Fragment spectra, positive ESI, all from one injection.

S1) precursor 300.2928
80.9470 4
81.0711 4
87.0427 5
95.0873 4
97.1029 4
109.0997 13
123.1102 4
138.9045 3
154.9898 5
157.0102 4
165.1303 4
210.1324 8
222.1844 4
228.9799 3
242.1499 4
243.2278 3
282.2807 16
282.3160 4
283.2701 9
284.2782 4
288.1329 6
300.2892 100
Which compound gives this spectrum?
Composition C18H38NO2+; not identified further. This scan alone may not settle the call. Retention 397 s.

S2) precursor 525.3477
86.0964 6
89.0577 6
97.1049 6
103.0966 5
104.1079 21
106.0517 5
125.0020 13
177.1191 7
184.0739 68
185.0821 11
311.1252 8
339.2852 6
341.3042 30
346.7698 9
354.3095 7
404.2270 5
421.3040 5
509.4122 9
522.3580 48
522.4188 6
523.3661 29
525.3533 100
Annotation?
Low-mass fragments fit 104.1079 C5H14NO+, 86.0964 C5H12N+. Retention 399 s.

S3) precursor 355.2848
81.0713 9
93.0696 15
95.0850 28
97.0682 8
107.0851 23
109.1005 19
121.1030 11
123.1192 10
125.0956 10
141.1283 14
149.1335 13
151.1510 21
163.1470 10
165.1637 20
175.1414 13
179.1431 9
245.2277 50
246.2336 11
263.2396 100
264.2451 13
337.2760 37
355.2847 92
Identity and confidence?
Composition C21H39O4+; not identified further. Retention 403 s.
Annotated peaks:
  m/z 355.2847 C21H39O4+ precursor
  m/z 337.2760 C21H37O3+ (H2O lost)
  m/z 245.2277 C18H29+
  m/z 179.1431 C12H19O+
  m/z 165.1637 C12H21+
  m/z 149.1335 C11H17+
  m/z 141.1283 C9H17O+
  m/z 125.0956 C8H13O+
  m/z 109.1005 C8H13+
  m/z 107.0851 C8H11+
  m/z 95.0850 C7H11+
  m/z 93.0696 C7H9+

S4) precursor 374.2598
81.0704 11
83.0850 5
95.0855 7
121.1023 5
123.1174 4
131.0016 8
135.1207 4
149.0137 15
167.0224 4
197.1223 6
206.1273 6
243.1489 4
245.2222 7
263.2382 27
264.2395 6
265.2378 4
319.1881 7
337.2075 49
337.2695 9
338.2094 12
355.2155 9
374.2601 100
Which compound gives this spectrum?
Low-mass fragments fit 123.1174 C9H15+, 121.1023 C9H13+, 95.0855 C7H11+, 83.0850 C6H11+, 81.0704 C6H9+. Retention 404 s.

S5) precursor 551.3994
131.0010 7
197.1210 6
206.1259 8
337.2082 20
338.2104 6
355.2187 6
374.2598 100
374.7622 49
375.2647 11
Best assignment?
Best ion formula, uncertain: C31H56N2O4P+. Another ion of the same compound would help confirm this. Retention 406 s.

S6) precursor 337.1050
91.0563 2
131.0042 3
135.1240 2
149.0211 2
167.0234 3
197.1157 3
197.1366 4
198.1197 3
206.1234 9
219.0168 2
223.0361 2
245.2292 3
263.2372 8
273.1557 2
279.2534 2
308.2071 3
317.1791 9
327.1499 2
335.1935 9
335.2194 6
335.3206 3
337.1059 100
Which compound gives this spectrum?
Best ion formula, uncertain: C18H18NaO5+. Another ion of the same compound would help confirm this. Retention 407 s.

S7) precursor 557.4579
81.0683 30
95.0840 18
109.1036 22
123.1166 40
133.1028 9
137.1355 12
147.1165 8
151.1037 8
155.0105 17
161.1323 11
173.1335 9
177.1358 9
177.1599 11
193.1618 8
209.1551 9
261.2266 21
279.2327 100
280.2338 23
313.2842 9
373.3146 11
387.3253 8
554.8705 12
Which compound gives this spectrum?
Composition C36H61O4+; not identified further. Retention 408 s.

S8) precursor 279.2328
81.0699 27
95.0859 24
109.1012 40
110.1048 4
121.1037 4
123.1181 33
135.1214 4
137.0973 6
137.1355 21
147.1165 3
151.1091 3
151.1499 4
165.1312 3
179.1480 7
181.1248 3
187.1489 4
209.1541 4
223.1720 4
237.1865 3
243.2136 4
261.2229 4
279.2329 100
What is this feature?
Probably FA 18:3, C18H30O2, as [M+H]+. Retention 409 s.
Annotated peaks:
  m/z 279.2329 C18H31O2+ precursor
  m/z 261.2229 C18H29O+ (H2O lost)
  m/z 237.1865 C15H25O2+ (C3H6 lost)
  m/z 209.1541 C13H21O2+ (C5H10 lost)
  m/z 147.1165 C11H15+
  m/z 137.0973 C9H13O+
  m/z 123.1181 C9H15+
  m/z 109.1012 C8H13+
  m/z 95.0859 C7H11+
  m/z 81.0699 C6H9+

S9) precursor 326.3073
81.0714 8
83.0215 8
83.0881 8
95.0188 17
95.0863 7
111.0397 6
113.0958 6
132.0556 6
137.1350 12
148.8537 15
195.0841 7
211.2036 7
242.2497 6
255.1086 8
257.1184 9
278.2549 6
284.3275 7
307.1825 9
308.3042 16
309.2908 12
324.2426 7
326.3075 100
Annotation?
Best ion formula, uncertain: C20H40NO2+. Retention 409 s.

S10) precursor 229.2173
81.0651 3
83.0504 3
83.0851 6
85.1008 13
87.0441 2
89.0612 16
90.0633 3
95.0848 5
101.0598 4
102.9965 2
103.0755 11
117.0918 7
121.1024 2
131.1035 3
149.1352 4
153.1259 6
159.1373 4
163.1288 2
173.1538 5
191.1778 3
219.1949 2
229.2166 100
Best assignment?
Composition C14H29O2+; not identified further. Likely class: Fatty Acyls. Retention 411 s.
Annotated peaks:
  m/z 229.2166 C14H29O2+ precursor
  m/z 173.1538 C10H21O2+ (C4H8 lost)
  m/z 159.1373 C9H19O2+ (C5H10 lost)
  m/z 121.1024 C9H13+
  m/z 117.0918 C6H13O2+
  m/z 103.0755 C5H11O2+
  m/z 101.0598 C5H9O2+
  m/z 95.0848 C7H11+
  m/z 87.0441 C4H7O2+
  m/z 85.1008 C6H13+
  m/z 83.0851 C6H11+
  m/z 83.0504 C5H7O+

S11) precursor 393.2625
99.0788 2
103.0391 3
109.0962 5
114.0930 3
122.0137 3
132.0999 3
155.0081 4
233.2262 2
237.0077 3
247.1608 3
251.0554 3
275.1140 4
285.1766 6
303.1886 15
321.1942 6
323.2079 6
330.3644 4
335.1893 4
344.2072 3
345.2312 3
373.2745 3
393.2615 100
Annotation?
Best ion formula, uncertain: C21H38NaO5+. Another ion of the same compound would help confirm this. Retention 411 s.

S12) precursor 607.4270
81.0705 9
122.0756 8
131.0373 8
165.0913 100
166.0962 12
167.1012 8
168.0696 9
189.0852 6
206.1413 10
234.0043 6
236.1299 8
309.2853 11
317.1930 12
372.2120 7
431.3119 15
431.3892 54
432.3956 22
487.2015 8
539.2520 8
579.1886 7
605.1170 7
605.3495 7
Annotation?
Composition C35H59O8+; not identified further. This scan alone may not settle the call. Retention 413 s.
Annotated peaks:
  m/z 432.3956 C29H52O2+•
  m/z 431.3892 C29H51O2+
  m/z 317.1930 C23H25O+
  m/z 165.0913 C10H13O2+
  m/z 81.0705 C6H9+

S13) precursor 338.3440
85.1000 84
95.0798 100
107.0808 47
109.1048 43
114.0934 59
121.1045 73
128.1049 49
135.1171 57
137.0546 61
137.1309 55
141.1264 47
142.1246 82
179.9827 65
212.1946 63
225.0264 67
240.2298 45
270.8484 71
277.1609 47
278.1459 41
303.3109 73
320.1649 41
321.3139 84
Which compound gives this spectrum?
Best ion formula, uncertain: C22H44NO+. Retention 420 s.

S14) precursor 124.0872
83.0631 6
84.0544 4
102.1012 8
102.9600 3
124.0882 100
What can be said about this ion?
Composition C6H10N3+; not identified further. Retention 421 s.

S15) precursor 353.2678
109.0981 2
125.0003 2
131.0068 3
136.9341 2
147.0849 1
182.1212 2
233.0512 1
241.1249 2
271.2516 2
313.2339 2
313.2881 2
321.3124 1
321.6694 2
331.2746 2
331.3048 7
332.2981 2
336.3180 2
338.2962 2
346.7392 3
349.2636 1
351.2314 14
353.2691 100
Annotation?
Best ion formula, uncertain: C21H37O4+. This scan alone may not settle the call. Retention 422 s.

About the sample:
Source: Homo sapiens
Mass spectrometer: impact
Sample: material: feces; extract: ethanol-water (9:1); clinical group: healthy; time: day 24; method: C18 reverse phase, ESI positive, Maxis Impact HD
Project: Malawi Legume Study
MassIVE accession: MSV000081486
